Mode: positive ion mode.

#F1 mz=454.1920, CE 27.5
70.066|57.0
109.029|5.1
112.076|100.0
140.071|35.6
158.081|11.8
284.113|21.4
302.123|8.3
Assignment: Best ion formula, uncertain: C18H32NO12+.
Peak formulas, by exact mass: 302.123 C13H20NO7+ loss of C5H12O5; 158.081 C7H12NO3+; 140.071 C7H10NO2+; 112.076 C6H10NO+; 109.029 C6H5O2+; 70.066 C4H8N+

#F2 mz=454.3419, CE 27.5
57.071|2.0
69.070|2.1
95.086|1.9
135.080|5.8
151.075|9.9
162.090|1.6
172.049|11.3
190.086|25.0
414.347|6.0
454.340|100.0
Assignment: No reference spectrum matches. No confident formula. Low-mass fragments fit 151.075 C9H11O2+, 135.080 C9H11O+, 95.086 C7H11+.

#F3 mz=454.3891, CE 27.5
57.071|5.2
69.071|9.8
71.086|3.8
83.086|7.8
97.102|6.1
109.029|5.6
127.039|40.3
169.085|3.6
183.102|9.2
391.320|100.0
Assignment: Likely formula C27H48O4 ([M+NH4]+, ion C27H52NO4+).
Peak formulas, by exact mass: 391.320 C25H43O3+ loss of C2H9NO; 183.102 C10H15O3+; 127.039 C6H7O3+; 109.029 C6H5O2+; 97.102 C7H13+; 83.086 C6H11+; 69.071 C5H9+; 57.071 C4H9+

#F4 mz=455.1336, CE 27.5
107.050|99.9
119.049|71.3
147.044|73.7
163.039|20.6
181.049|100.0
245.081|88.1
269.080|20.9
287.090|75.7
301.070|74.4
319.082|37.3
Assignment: Best ion formula, uncertain: C24H23O9+.
Peak formulas, by exact mass: 319.082 C16H15O7+ loss of C8H8O2; 301.070 C16H13O6+ loss of C8H10O3; 269.080 C16H13O4+ loss of C8H10O5; 245.081 C14H13O4+; 181.049 C9H9O4+; 163.039 C9H7O3+; 147.044 C9H7O2+; 119.049 C8H7O+; 107.050 C7H7O+

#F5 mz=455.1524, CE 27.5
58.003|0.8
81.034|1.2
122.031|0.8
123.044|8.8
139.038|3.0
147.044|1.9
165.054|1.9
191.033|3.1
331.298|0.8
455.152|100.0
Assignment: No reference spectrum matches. No confident formula. Low-mass fragments fit 123.044 C7H7O2+, 81.034 C5H5O+.

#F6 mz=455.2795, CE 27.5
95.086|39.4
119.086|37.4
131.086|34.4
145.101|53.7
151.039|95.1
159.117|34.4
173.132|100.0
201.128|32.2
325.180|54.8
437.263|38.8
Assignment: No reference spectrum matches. Formula candidates: C28H39O5+ (82% of fragment height). Under C28H39O5+: fragment formulas: 325.180 C21H25O3+, 201.128 C14H17O+, 173.132 C13H17+, 159.117 C12H15+, 151.039 C8H7O3+, 145.101 C11H13+, 131.086 C10H11+, 119.086 C9H11+, 95.086 C7H11+.

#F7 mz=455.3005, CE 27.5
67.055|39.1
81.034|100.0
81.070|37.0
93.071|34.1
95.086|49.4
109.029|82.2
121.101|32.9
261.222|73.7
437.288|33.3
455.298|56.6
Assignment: Best ion formula, uncertain: C25H43O7+.
Peak formulas, by exact mass: 455.298 C25H43O7+ (precursor); 261.222 C18H29O+ loss of C7H14O6; 121.101 C9H13+; 109.029 C6H5O2+; 95.086 C7H11+; 93.071 C7H9+; 81.070 C6H9+; 81.034 C5H5O+; 67.055 C5H7+

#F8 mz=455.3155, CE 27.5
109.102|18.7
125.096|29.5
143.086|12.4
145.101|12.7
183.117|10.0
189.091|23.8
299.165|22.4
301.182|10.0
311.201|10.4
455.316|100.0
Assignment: Likely formula C29H46O6 ([M+H-2H2O]+, ion C29H43O4+). Likely class: Steroids and steroid derivatives.
Ranked candidates for C29H46O6 [M+H-2H2O]+: CC=C(CC(O)C(C)(O)C1CCC2(O)C3=CC(=O)C4CC(O)C(O)CC4(C)C3CCC12C)C(C)C (in silico) (18%); CC(C)C(=CCO)CC(O)C(C)C1CCC2(O)C3=CC(=O)C4CC(O)C(O)CC4(C)C3CCC12C (in silico) (3%); other (79%)
Peak formulas, by exact mass: 455.316 C29H43O4+ (precursor); 311.201 C21H27O2+ loss of C8H16O2; 299.165 C19H23O3+ loss of C10H20O; 189.091 C12H13O2+; 183.117 C14H15+; 145.101 C11H13+; 143.086 C11H11+; 125.096 C8H13O+; 109.102 C8H13+

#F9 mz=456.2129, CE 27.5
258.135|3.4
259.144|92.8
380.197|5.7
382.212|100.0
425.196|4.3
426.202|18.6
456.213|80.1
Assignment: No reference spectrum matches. Formula candidates: C24H30N3O6+ (94% of fragment height). The first would be C24H29N3O6 as [M+H]+. Under C24H30N3O6+: peaks explained: 426.202 C23H28N3O5+, 382.212 C22H28N3O3+, 380.197 C22H26N3O3+, 259.144 C15H19N2O2+. Losses from the precursor: CH2O to 426.202, C2H2O3 to 382.212.

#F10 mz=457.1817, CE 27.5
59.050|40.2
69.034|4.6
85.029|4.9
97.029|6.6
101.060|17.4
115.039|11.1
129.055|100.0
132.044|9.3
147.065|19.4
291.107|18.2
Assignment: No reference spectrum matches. No confident formula. Low-mass fragments fit 147.065 C6H11O4+, 129.055 C6H9O3+, 115.039 C5H7O3+, 101.060 C5H9O2+, 97.029 C5H5O2+.

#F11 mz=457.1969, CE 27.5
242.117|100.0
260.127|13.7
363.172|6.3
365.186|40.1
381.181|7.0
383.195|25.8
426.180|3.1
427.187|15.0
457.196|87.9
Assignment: Best ion formula, uncertain: C24H29N2O7+.
Peak formulas, by exact mass: 457.196 C24H29N2O7+ (precursor); 427.187 C23H27N2O6+ loss of CH2O; 381.181 C22H25N2O4+ loss of C2H4O3; 365.186 C22H25N2O3+ loss of C2H4O4; 242.117 C15H16NO2+

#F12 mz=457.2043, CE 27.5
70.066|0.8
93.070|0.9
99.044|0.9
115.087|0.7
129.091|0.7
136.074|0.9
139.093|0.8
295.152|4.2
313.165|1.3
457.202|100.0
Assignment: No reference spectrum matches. Formula candidates: C18H29N6O8+ (83% of fragment height). Losses from the precursor: C6H10O5 to 295.152. Low-mass fragments fit 129.091 C7H13O2+, 115.087 C5H11N2O+, 99.044 C5H7O2+, 93.070 C7H9+.

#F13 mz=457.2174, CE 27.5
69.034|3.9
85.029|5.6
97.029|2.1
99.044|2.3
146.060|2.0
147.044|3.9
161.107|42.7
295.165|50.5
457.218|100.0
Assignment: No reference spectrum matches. Formula candidates: C21H33N2O9+ (65% of fragment height). Losses from the precursor: C6H10O5 to 295.165. Low-mass fragments fit 161.107 C10H13N2+.

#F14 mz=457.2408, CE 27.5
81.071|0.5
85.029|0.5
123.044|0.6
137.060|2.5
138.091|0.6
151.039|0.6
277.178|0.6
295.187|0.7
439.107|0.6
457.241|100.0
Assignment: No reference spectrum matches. No confident formula. Losses from the precursor: C6H10O5 to 295.187, C6H12O6 to 277.178. Low-mass fragments fit 138.091 C8H12NO+, 137.060 C8H9O2+, 123.044 C7H7O2+.

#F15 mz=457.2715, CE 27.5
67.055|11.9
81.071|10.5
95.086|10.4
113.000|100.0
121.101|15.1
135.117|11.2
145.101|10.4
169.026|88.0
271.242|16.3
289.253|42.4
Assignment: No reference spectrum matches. Formula candidates: C24H42O6P+ (80% of fragment height). The first would be C24H41O6P as [M+H]+. Under C24H42O6P+: peaks explained: 289.253 C20H33O+, 271.242 C20H31+, 169.026 C4H10O5P+, 145.101 C11H13+, 135.117 C10H15+, 121.101 C9H13+, 113.000 CH6O4P+, 95.086 C7H11+, 81.071 C6H9+, 67.055 C5H7+.

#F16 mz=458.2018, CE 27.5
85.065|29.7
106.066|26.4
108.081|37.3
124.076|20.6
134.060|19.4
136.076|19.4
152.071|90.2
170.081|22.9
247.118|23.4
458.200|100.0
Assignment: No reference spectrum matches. No confident formula. Low-mass fragments fit 170.081 C8H12NO3+, 152.071 C8H10NO2+, 136.076 C8H10NO+, 124.076 C7H10NO+, 108.081 C7H10N+, 106.066 C7H8N+. Often a marker: 136.076 (tyrosine immonium); isomers are possible.

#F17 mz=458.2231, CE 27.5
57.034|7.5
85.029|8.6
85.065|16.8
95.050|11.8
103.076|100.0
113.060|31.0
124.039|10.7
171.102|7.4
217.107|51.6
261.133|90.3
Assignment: Likely formula C18H32O12 ([M+NH4]+, ion C18H36NO12+).
Peak formulas, by exact mass: 261.133 C12H21O6+ loss of C6H15NO6; 217.107 C10H17O5+; 171.102 C9H15O3+; 113.060 C6H9O2+; 103.076 C5H11O2+; 95.050 C6H7O+; 85.065 C5H9O+; 85.029 C4H5O2+; 57.034 C3H5O+

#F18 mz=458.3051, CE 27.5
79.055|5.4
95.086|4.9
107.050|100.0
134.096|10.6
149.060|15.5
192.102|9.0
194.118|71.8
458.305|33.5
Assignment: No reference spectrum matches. Formula candidates: C31H40NO2+ (79% of fragment height). Under C31H40NO2+: main product ions: 194.118 C11H16NO2+, 192.102 C11H14NO2+, 149.060 C9H9O2+, 134.096 C9H12N+, 107.050 C7H7O+, 95.086 C7H11+, 79.055 C6H7+.

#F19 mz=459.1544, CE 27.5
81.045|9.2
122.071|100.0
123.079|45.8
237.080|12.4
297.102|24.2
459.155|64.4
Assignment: Likely formula C18H26N4O8S ([M+H]+, ion C18H27N4O8S+).
Ranked candidates for C18H26N4O8S [M+H]+: CCOC(=O)OCC(O)C(=C(C)N(C=O)Cc1cnc(C)nc1N)S(=O)C(=O)OCC (in silico) (20%); other (80%)
Peak formulas, by exact mass: 459.155 C18H27N4O8S+ (precursor); 297.102 C12H17N4O3S+ loss of C6H10O5; 123.079 C6H9N3+•; 122.071 C6H8N3+; 81.045 C4H5N2+

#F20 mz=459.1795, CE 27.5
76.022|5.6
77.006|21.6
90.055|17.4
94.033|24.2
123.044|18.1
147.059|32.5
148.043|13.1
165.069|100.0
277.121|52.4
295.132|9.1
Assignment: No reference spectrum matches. Formula candidates: C20H31N2O8S+ (81% of fragment height). Under C20H31N2O8S+: fragments: 277.121 C11H21N2O4S+, 148.043 C5H10NO2S+, 147.059 C5H11N2OS+, 123.044 C7H7O2+, 94.033 C2H8NOS+, 90.055 C3H8NO2+, 77.006 C2H5OS+, 76.022 C2H6NS+.

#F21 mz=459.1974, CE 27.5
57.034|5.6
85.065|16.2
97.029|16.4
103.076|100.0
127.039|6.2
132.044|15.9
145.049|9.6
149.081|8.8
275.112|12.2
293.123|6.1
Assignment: Best ion formula, uncertain: C20H31N2O10+.
Ranked candidates for C20H27NO10 [M+NH4]+: N#CC(OC1OC(COC2CC(O)C(O)C(CO)O2)C(O)C(O)C1O)c1ccccc1 (16%); N#CC(OC1OC(COC2OC(CO)C(O)C(O)C2O)CC(O)C1O)c1ccccc1 (5%); CC(=O)Nc1ccc(OC2C=CC(OC3OC(CO)C(O)C(O)C3O)C(CO)O2)cc1 (4%); other (75%)
Peak formulas, by exact mass: 293.123 C12H21O8+ loss of C8H10N2O2; 275.112 C12H19O7+ loss of C8H12N2O3; 149.081 C6H13O4+; 145.049 C6H9O4+; 132.044 C8H6NO+; 127.039 C6H7O3+; 103.076 C5H11O2+; 97.029 C5H5O2+; 85.065 C5H9O+; 57.034 C3H5O+

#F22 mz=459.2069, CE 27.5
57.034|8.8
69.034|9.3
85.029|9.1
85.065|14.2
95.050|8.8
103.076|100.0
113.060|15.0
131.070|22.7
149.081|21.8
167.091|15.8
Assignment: Best ion formula, uncertain: C18H35O13+.
Peak formulas, by exact mass: 167.091 C6H15O5+; 149.081 C6H13O4+; 131.070 C6H11O3+; 113.060 C6H9O2+; 103.076 C5H11O2+; 95.050 C6H7O+; 85.065 C5H9O+; 85.029 C4H5O2+; 69.034 C4H5O+; 57.034 C3H5O+

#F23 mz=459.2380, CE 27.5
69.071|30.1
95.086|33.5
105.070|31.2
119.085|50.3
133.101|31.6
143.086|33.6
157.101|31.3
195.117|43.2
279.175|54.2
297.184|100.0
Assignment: Composition C26H35O7+; not identified further.
Peak formulas, by exact mass: 279.175 C20H23O+ loss of C6H12O6; 195.117 C15H15+; 157.101 C12H13+; 143.086 C11H11+; 133.101 C10H13+; 119.085 C9H11+; 105.070 C8H9+; 95.086 C7H11+; 69.071 C5H9+

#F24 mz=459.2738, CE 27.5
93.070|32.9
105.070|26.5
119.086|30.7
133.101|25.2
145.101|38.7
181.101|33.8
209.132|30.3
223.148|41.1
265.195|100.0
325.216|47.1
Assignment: Best ion formula, uncertain: C27H39O6+.
Peak formulas, by exact mass: 325.216 C22H29O2+ loss of C5H10O4; 265.195 C20H25+ loss of C7H14O6; 223.148 C17H19+; 209.132 C16H17+; 181.101 C14H13+; 145.101 C11H13+; 133.101 C10H13+; 119.086 C9H11+; 105.070 C8H9+; 93.070 C7H9+

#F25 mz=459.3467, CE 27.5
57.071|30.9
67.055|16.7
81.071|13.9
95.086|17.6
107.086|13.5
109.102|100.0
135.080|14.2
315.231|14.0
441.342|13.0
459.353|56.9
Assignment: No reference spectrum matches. No confident formula. Low-mass fragments fit 135.080 C9H11O+, 109.102 C8H13+, 107.086 C8H11+, 95.086 C7H11+.

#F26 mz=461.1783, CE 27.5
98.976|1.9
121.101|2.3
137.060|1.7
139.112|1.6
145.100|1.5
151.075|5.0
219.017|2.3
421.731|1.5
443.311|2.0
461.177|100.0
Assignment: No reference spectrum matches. No confident formula. Low-mass fragments fit 139.112 C9H15O+, 137.060 C8H9O2+, 121.101 C9H13+.

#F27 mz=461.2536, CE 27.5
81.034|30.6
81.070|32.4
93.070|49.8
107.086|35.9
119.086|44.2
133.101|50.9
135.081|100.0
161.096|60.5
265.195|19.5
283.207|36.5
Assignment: Likely formula C26H36O7 ([M+H]+, ion C26H37O7+). Likely class: Prenol lipids.
Peak formulas, by exact mass: 283.207 C20H27O+ loss of C6H10O6; 265.195 C20H25+ loss of C6H12O7; 161.096 C11H13O+; 135.081 C9H11O+; 133.101 C10H13+; 119.086 C9H11+; 107.086 C8H11+; 93.070 C7H9+; 81.070 C6H9+; 81.034 C5H5O+

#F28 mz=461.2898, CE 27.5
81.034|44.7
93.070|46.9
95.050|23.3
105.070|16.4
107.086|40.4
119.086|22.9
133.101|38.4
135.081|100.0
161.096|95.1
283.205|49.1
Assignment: Likely formula C27H40O6 ([M+H]+, ion C27H41O6+).
Peak formulas, by exact mass: 283.205 C20H27O+ loss of C7H14O5; 161.096 C11H13O+; 135.081 C9H11O+; 133.101 C10H13+; 119.086 C9H11+; 107.086 C8H11+; 105.070 C8H9+; 95.050 C6H7O+; 93.070 C7H9+; 81.034 C5H5O+

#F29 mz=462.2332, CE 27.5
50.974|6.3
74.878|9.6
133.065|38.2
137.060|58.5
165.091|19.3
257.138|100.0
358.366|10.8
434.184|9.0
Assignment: Best ion formula, uncertain: C21H36NO10+.
Peak formulas, by exact mass: 257.138 C13H21O5+; 165.091 C10H13O2+; 137.060 C8H9O2+; 133.065 C9H9O+

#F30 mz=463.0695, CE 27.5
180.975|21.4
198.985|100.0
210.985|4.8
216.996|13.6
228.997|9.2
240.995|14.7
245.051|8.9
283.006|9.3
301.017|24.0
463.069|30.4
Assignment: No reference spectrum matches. Formula candidates: C15H20NaO15+ (92% of fragment height). The first would be C15H20O15 as [M+Na]+. Under C15H20NaO15+: fragments: 301.017 C9H10NaO10+, 283.006 C9H8NaO9+, 245.051 C6H13O10+, 240.995 C7H6NaO8+, 228.997 C6H6NaO8+, 216.996 C5H6NaO8+, 210.985 C6H4NaO7+, 198.985 C5H4NaO7+. Losses from the precursor: C6H10O5 to 301.017.

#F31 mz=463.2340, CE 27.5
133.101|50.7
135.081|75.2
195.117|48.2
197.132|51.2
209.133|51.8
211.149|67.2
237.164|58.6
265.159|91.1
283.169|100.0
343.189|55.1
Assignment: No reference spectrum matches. Formula candidates: C26H31N4O4+ (96% of fragment height). The first would be C26H30N4O4 as [M+H]+. Under C26H31N4O4+: assigned ions: 283.169 C19H23O2+, 265.159 C19H21O+, 237.164 C18H21+, 211.149 C16H19+, 209.133 C16H17+, 197.132 C15H17+, 195.117 C15H15+, 135.081 C9H11O+, 133.101 C10H13+.

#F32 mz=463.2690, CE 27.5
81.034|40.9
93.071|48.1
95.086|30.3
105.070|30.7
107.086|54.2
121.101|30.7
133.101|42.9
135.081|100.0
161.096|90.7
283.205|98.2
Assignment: Best ion formula, uncertain: C26H39O7+.
Peak formulas, by exact mass: 283.205 C20H27O+ loss of C6H12O6; 161.096 C11H13O+; 135.081 C9H11O+; 133.101 C10H13+; 121.101 C9H13+; 107.086 C8H11+; 105.070 C8H9+; 95.086 C7H11+; 93.071 C7H9+; 81.034 C5H5O+

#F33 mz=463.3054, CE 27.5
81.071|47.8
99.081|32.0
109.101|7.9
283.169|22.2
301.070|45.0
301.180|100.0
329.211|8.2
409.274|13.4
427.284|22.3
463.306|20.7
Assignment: [M+H-H2O]+ of C27H44O7; a weak lead is Ecdysterone, CC(C)(O)CCC(O)C(C)(O)C1CCC2(O)C3=CC(=O)C4CC(O)C(O)CC4(C)C3CCC12C or something close to it. Likely class: Steroids and steroid derivatives.
Ranked candidates: Ecdysterone, CC(C)(O)CCC(O)C(C)(O)C1CCC2(O)C3=CC(=O)C4CC(O)C(O)CC4(C)C3CCC12C as [M+H-H2O]+ (42%); Podecdysone B, CC(C)(O)CCC(O)C(C)(O)C1CC=C2C3=C(CCC21C)C1(C)CC(O)C(O)CC1C(=O)C3 as [M+H]+ (23%); 25S-Inokosterone, CC(CO)CCC(O)C(C)(O)C1CCC2(O)C3=CC(=O)C4CC(O)C(O)CC4(C)C3CCC12C as [M+H-H2O]+ (7%); CC(C)=CCC(O)C(C)(O)C1CCC2(O)C3=CC(=O)C4CC(O)C(O)CC4(C)C3CCC12C as [M+H]+ (5%); shidasterone, CC1(C)CCC(C(C)(O)C2CCC3(O)C4=CC(=O)C5CC(O)C(O)CC5(C)C4CCC23C)O1 as [M+H]+ (4%); other (19%)
Peak formulas, by exact mass: 463.306 C27H43O6+ (precursor); 427.284 C27H39O4+ loss of 2 H2O; 409.274 C27H37O3+ loss of 3 H2O; 329.211 C21H29O3+ loss of C6H14O3; 301.180 C19H25O3+ loss of C8H18O3; 109.101 C8H13+; 99.081 C6H11O+; 81.071 C6H9+

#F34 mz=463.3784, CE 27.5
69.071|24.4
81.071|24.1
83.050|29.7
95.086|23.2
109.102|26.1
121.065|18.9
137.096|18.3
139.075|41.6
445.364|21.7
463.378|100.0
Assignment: Likely formula C29H50O4 ([M+H]+, ion C29H51O4+).
Ranked candidates for C29H50O4 [M+H]+: Alpha-Tocospiro A, CC(=O)C1(O)C(C)=C(C)C(=O)C12CCC(C)(CCCC(C)CCCC(C)CCCC(C)C)O2 (7%); CC1=C(C)C(=O)C(CCC(C)(O)CCCC(C)CCCC(C)CCCC(C)CO)=C(C)C1=O (6%); other (87%)
Peak formulas, by exact mass: 463.378 C29H51O4+ (precursor); 139.075 C8H11O2+; 137.096 C9H13O+; 121.065 C8H9O+; 109.102 C8H13+; 95.086 C7H11+; 83.050 C5H7O+; 81.071 C6H9+; 69.071 C5H9+

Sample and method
Study organism: Taxus wallichiana var. chinensis
Mass spectrometer: Q Exactive
Dataset: Reference metabolome of Taxus wallichiana var. chinensis, several tissues, redundant spectra removed
